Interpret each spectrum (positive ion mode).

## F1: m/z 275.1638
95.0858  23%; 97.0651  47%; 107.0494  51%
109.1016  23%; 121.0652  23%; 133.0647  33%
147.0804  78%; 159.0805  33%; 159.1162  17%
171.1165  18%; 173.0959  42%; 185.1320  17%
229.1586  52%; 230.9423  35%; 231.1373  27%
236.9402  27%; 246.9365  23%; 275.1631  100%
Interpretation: C17H23O3+; most likely C17H22O3 as [M+H]+. No structure assigned. (p = 0.77). RT 3.8 min.
Assigned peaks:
95.0858: C7H11+
97.0651: C6H9O+
107.0494: C7H7O+
109.1016: C8H13+
121.0652: C8H9O+
133.0647: C9H9O+
147.0804: C10H11O+
159.0805: C11H11O+
159.1162: C12H15+
171.1165: C13H15+
173.0959: C12H13O+
185.1320: C14H17+ (C3H6O3 lost)
229.1586: C16H21O+ (CH2O2 lost)
275.1631: C17H23O3+ precursor
Possible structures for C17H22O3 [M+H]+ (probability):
Podocarpic acid, CC1(C(=O)O)CCCC2(C)c3cc(O)ccc3CCC12 0.22
CC12CCCC3(OC1=O)C2CC=C1CC(=O)CCC13C 0.07
CC12CCC(=O)C=C1CCC1C2=CCCC1(C)C(=O)O 0.05
13-Hydroxy-8,11,13-podocarpatrien-18-oic acid, CC1(C(=O)O)CCCC2(C)c3ccc(O)cc3CCC12 0.03
something else 0.63

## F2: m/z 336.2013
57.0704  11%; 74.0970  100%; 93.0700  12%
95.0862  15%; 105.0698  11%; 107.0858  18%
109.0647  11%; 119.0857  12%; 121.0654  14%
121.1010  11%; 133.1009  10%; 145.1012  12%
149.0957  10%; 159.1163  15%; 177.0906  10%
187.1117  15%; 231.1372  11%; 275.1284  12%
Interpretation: Tentative composition C15H30NO7+. The call may need more than this one scan. (p = 0.68). RT 3.8 min.
Assigned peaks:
57.0704: C4H9+
93.0700: C7H9+
95.0862: C7H11+
105.0698: C8H9+
107.0858: C8H11+
109.0647: C7H9O+
119.0857: C9H11+
121.0654: C8H9O+
145.1012: C11H13+
149.0957: C10H13O+
159.1163: C12H15+
177.0906: C11H13O2+
187.1117: C13H15O+

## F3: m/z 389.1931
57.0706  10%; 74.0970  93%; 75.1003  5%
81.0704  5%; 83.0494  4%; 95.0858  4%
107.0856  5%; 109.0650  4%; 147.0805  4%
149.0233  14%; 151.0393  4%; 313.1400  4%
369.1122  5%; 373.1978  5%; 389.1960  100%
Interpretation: C20H30NaO6+; most likely C20H30O6 as [M+Na]+. No structure assigned. RT 3.8 min.

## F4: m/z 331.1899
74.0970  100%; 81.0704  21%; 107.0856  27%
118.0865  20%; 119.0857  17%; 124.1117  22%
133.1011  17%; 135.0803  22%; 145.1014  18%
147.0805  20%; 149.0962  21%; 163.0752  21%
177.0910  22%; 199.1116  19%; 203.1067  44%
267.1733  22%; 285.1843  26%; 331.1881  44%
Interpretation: Ion formula C20H27O4+; adduct and structure open. (p = 0.98). RT 3.8 min.
Assigned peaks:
81.0704: C6H9+
107.0856: C8H11+
119.0857: C9H11+
135.0803: C9H11O+
145.1014: C11H13+
147.0805: C10H11O+
149.0962: C10H13O+
163.0752: C10H11O2+
177.0910: C11H13O2+
199.1116: C14H15O+
203.1067: C13H15O2+
331.1881: C20H27O4+ precursor

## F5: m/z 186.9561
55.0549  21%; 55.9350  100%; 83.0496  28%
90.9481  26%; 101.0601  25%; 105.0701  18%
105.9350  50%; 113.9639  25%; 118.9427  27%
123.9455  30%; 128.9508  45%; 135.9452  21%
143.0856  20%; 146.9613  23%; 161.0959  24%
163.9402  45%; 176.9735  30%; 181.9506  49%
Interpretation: Reads as inorganic or metal-containing ion. (p = 0.80). RT 3.8 min.

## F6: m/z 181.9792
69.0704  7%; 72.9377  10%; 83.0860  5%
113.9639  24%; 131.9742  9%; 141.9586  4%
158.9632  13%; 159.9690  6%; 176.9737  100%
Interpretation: Reads as inorganic or metal-containing ion. (p = 0.80). RT 3.8 min.

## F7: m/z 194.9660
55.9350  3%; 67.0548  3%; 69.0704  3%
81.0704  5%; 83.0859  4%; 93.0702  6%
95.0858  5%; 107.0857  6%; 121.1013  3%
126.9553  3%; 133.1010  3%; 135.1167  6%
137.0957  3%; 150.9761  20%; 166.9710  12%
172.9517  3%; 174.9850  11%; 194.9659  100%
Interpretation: Neutral losses: CO to 166.9710, CO2 to 150.9761. Formula: undetermined. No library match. RT 3.8 min.

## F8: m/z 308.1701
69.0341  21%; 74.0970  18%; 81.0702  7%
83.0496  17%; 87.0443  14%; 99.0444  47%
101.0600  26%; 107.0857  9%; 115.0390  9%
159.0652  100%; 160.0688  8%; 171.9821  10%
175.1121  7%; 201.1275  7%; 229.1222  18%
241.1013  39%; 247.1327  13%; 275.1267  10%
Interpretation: Tentative composition C13H26NO7+. A better scan would help confirm this. (p = 0.76). RT 3.8 min.
Assigned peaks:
69.0341: C4H5O+
74.0970: C4H12N+
81.0702: C6H9+
83.0496: C5H7O+
87.0443: C4H7O2+
99.0444: C5H7O2+
101.0600: C5H9O2+
107.0857: C8H11+
115.0390: C5H7O3+
159.0652: C7H11O4+
175.1121: C12H15O+

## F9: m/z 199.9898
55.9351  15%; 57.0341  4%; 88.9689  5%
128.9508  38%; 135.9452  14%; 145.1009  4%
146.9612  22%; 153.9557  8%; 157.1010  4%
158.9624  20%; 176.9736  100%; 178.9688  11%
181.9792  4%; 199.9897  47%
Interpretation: Reads as inorganic or metal-containing ion. (p = 0.80). RT 3.8 min.

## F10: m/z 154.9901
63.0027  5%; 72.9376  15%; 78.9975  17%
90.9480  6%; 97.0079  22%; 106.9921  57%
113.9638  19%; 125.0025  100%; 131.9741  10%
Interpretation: Reads as iron adduct ion (FeC4H7N2O+). A better scan would help confirm this. (p = 0.89). RT 3.9 min.

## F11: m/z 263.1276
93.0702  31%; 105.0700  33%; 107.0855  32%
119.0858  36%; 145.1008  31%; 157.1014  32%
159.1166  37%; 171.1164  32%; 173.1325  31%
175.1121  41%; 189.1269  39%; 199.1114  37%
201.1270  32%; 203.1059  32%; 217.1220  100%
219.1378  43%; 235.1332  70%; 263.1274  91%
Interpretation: C15H19O4+; most likely C15H18O4 as [M+H]+. No structure assigned. (p = 0.83). RT 3.9 min.
Assigned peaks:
93.0702: C7H9+
105.0700: C8H9+
107.0855: C8H11+
119.0858: C9H11+
145.1008: C11H13+
157.1014: C12H13+
159.1166: C12H15+
171.1164: C13H15+ (C2H4O4 lost)
173.1325: C13H17+ (C2H2O4 lost)
175.1121: C12H15O+ (C3H4O3 lost)
189.1269: C13H17O+ (C2H2O3 lost)
199.1114: C14H15O+ (CH2O2 + H2O lost)
201.1270: C14H17O+ (CH2O3 lost)
217.1220: C14H17O2+ (CH2O2 lost)
219.1378: C14H19O2+ (CO2 lost)
235.1332: C14H19O3+ (CO lost)
263.1274: C15H19O4+ precursor

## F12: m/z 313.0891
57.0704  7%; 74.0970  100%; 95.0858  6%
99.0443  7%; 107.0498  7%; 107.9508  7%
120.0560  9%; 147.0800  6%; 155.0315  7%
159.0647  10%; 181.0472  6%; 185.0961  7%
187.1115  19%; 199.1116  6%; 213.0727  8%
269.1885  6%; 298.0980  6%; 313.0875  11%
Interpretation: Tentative composition C12H18NaO8+. Another ion of the same compound would help confirm this. Some main peaks are unassigned, so the spectrum may be mixed. RT 3.9 min.

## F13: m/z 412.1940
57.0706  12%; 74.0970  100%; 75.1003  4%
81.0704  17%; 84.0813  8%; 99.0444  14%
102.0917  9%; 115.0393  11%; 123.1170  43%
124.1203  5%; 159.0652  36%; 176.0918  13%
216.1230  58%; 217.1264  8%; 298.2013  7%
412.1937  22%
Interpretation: Fragments with one fitting formula: 159.0652 C7H11O4+, 123.1170 C9H15+, 115.0393 C5H7O3+, 102.0917 C5H12NO+, 99.0444 C5H7O2+, 84.0813 C5H10N+, 81.0704 C6H9+, 74.0970 C4H12N+. Formula: undetermined. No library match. RT 3.9 min.

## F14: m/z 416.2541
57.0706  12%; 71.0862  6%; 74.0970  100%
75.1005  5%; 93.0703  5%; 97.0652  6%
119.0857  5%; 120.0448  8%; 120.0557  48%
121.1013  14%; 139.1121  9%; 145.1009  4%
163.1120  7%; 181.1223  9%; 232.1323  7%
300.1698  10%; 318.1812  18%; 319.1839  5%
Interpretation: Tentative composition C23H34N3O4+. (p = 0.56). RT 3.9 min.
Assigned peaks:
57.0706: C4H9+
71.0862: C5H11+
74.0970: C4H12N+
93.0703: C7H9+
97.0652: C6H9O+
119.0857: C9H11+
120.0448: C7H6NO+
120.0557: C6H6N3+
139.1121: C9H15O+
145.1009: C11H13+
163.1120: C11H15O+
181.1223: C11H17O2+
318.1812: C17H24N3O3+ (C6H10O lost)

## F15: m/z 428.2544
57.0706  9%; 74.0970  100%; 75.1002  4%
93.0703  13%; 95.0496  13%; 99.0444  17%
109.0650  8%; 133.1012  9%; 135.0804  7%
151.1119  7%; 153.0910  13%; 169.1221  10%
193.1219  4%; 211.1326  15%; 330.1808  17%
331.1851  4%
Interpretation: Fragments with one fitting formula: 151.1119 C10H15O+, 135.0804 C9H11O+, 109.0650 C7H9O+, 99.0444 C5H7O2+, 95.0496 C6H7O+, 93.0703 C7H9+, 74.0970 C4H12N+. Ranked ion formulas (unconfirmed): C24H34N3O4+, score 0.49. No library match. RT 3.9 min.

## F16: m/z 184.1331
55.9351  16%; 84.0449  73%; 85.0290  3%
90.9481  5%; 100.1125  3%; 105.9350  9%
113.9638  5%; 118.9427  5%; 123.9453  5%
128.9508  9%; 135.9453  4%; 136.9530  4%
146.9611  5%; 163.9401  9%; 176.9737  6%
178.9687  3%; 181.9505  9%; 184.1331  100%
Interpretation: C10H18NO2+; most likely C10H17NO2 as [M+H]+. No structure assigned. (p = 0.83). RT 3.9 min.
Assigned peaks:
84.0449: C4H6NO+
85.0290: C4H5O2+ (C6H13N lost)
100.1125: C6H14N+ (C4H4O2 lost)
184.1331: C10H18NO2+ precursor

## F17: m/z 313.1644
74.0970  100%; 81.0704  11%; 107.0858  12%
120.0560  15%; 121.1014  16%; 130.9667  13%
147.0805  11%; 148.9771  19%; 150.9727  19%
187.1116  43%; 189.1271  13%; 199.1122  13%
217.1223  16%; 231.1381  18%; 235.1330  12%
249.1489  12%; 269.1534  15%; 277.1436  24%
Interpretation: Ion formula C16H25O6+; adduct and structure open. Another ion of the same compound would help confirm this. (p = 0.97). RT 3.9 min.
Assigned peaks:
81.0704: C6H9+
107.0858: C8H11+
147.0805: C10H11O+
187.1116: C13H15O+
189.1271: C13H17O+
199.1122: C14H15O+
217.1223: C14H17O2+ (C2H8O4 lost)
231.1381: C15H19O2+ (CH6O4 lost)
235.1330: C14H19O3+ (C2H6O3 lost)
249.1489: C15H21O3+ (CH2O2 + H2O lost)
277.1436: C16H21O4+ (2 H2O lost)

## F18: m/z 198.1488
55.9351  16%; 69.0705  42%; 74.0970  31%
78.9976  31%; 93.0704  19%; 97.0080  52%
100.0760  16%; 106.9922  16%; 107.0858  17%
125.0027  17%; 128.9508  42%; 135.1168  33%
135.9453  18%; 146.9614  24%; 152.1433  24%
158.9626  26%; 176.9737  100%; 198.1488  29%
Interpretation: Tentative composition C11H20NO2+. Some main peaks are unassigned, so the spectrum may be mixed. RT 3.9 min.

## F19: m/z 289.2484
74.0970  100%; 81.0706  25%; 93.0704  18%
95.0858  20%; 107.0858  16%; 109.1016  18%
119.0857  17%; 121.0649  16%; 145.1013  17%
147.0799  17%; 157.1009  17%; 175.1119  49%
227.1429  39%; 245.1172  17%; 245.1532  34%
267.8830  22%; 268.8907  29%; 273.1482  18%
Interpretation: Tentative composition C15H33N2O3+. A better scan would help confirm this. Some main peaks are unassigned, so the spectrum may be mixed. RT 4.0 min.

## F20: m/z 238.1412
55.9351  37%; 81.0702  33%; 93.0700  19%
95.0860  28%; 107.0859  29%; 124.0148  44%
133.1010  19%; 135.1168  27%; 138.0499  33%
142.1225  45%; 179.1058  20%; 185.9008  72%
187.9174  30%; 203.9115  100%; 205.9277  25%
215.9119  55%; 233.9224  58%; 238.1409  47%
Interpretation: Tentative composition C11H21NNaO3+. Another ion of the same compound would help confirm this. RT 4.0 min.

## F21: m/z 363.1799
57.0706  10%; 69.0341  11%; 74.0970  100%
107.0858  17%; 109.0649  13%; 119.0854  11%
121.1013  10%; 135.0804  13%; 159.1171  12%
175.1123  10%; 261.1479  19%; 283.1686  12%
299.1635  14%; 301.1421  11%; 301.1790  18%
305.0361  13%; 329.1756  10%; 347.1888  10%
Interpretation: Ion formula C20H27O6+; adduct and structure open. RT 4.0 min.

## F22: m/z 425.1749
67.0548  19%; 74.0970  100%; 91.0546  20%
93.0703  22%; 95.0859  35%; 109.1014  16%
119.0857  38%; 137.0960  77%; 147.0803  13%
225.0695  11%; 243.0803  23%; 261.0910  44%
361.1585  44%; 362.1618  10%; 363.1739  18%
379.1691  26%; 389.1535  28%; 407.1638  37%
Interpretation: Fragments with one fitting formula: 147.0803 C10H11O+, 137.0960 C9H13O+, 119.0857 C9H11+, 109.1014 C8H13+, 95.0859 C7H11+, 93.0703 C7H9+, 91.0546 C7H7+, 74.0970 C4H12N+. Ranked ion formulas (unconfirmed): C20H29N2O6S+, score 0.13. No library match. RT 4.0 min.

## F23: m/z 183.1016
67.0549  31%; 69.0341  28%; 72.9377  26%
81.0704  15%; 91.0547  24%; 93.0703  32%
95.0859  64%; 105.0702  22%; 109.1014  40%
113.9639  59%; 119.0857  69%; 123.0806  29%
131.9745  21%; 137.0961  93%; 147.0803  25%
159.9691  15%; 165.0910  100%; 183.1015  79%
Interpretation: Ion formula C10H15O3+; adduct and structure open. A better scan would help confirm this. (p = 0.96). RT 4.0 min.
Assigned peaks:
67.0549: C5H7+
69.0341: C4H5O+
81.0704: C6H9+
91.0547: C7H7+ (C3H8O3 lost)
93.0703: C7H9+ (C3H6O3 lost)
95.0859: C7H11+ (C3H4O3 lost)
105.0702: C8H9+ (C2H6O3 lost)
109.1014: C8H13+ (C2H2O3 lost)
119.0857: C9H11+ (CH2O2 + H2O lost)
123.0806: C8H11O+ (C2H4O2 lost)
137.0961: C9H13O+ (CH2O2 lost)
147.0803: C10H11O+ (2 H2O lost)
165.0910: C10H13O2+ (H2O lost)
183.1015: C10H15O3+ precursor

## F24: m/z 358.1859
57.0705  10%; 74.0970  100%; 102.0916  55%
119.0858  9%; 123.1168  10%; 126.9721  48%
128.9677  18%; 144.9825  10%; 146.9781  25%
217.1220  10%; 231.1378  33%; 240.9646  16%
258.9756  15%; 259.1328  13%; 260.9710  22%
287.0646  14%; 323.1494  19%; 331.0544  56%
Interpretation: Tentative composition C17H28NO7+. (p = 0.57). RT 4.0 min.
Assigned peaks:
57.0705: C4H9+
74.0970: C4H12N+
102.0916: C5H12NO+
119.0858: C9H11+
123.1168: C9H15+
217.1220: C14H17O2+
231.1378: C15H19O2+
259.1328: C16H19O3+ (CH9NO4 lost)
323.1494: C17H23O6+ (H2O + NH3 lost)

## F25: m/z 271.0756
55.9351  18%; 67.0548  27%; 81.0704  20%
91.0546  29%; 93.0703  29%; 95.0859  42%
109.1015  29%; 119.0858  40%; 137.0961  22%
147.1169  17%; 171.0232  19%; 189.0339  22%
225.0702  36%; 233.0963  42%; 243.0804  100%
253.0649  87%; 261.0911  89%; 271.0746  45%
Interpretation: Neutral losses: H2O to 253.0649, CO to 243.0804, CH2O2 to 225.0702. Fragments with one fitting formula: 137.0961 C9H13O+, 119.0858 C9H11+, 109.1015 C8H13+, 95.0859 C7H11+, 93.0703 C7H9+, 91.0546 C7H7+, 81.0704 C6H9+, 67.0548 C5H7+. Formula: undetermined. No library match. RT 4.0 min.

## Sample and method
Source given for the study: environmental samples
Instrument: Q Exactive HF
Preparation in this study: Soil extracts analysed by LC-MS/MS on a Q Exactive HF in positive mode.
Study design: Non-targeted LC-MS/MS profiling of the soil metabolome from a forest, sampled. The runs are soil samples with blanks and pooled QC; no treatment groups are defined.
Setting: forest
Method: positive mode LC-MS/MS, Q Exactive HF
Material: forest soil
Project: Tuebingen Forest Soil Meta-Metabolome
